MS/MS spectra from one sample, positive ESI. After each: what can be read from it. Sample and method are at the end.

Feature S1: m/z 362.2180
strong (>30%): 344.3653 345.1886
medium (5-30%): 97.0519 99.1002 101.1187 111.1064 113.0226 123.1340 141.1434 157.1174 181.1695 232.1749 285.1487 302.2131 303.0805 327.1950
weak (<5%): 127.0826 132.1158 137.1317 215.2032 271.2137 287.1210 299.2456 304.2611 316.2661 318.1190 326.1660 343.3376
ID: Composition C17H32NO7+; not identified further. A better scan would help confirm this. Retention time: 717 s.

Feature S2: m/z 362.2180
strong (>30%): 97.0646 [C6H9O+] 99.0439 [C5H7O2+] 101.0594 [C5H9O2+] 113.0597 [C6H9O2+] 319.8330 320.8389 337.8386
medium (5-30%): 93.0696 [C7H9+] 97.0523 98.9447 111.0801 [C7H11O+] 113.8553 115.0747 [C6H11O2+] 121.1004 [C9H13+] 123.0805 [C8H11O+] 131.0706 [C6H11O3+] 132.1382 157.0847 160.0286 199.0120 207.1367 229.8949 301.8176 302.8279 318.8298 323.3502
ID: Ion C17H32NO7+, likely [M+NH4]+ of C17H28O7; structure open. A better scan would help confirm this. Estimated probability 0.75. Retention time: 716 s.

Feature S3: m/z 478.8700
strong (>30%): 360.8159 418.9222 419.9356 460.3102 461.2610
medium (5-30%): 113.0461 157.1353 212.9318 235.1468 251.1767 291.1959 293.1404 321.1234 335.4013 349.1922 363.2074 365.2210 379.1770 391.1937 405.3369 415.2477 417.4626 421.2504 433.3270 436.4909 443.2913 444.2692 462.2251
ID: Reads as inorganic or metal-containing ion. A better scan would help confirm this. Estimated probability 0.78. Retention time: 712 s.

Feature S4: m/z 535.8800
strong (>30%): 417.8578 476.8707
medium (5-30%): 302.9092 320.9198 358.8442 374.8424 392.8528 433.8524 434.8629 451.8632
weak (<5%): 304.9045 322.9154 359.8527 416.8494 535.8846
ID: Reads as inorganic or metal-containing ion. Estimated probability 0.80. Retention time: 710 s.

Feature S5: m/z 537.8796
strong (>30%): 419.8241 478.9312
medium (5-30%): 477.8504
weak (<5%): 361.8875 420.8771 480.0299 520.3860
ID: Reads as inorganic or metal-containing ion. Estimated probability 0.80. Retention time: 714 s.

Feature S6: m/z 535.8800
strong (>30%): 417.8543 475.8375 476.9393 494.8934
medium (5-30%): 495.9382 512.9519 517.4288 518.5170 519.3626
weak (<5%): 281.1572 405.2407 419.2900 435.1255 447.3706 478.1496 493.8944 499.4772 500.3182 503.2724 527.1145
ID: Reads as inorganic or metal-containing ion. Estimated probability 0.65. Retention time: 711 s.

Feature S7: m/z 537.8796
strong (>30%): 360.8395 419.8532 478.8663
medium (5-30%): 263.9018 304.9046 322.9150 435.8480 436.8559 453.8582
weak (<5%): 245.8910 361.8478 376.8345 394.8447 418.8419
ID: Reads as inorganic or metal-containing ion. Estimated probability 0.80. Retention time: 713 s.

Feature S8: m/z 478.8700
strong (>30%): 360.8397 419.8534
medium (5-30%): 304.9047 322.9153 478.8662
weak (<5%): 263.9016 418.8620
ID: Reads as inorganic or metal-containing ion. Estimated probability 0.80. Retention time: 711 s.

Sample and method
Sample origin: Homo sapiens
Mass spectrometer: LTQ Velos ETD
Material: blood plasma
Clinical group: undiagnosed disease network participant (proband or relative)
Method: LC-MS/MS lipidomics positive mode
Study: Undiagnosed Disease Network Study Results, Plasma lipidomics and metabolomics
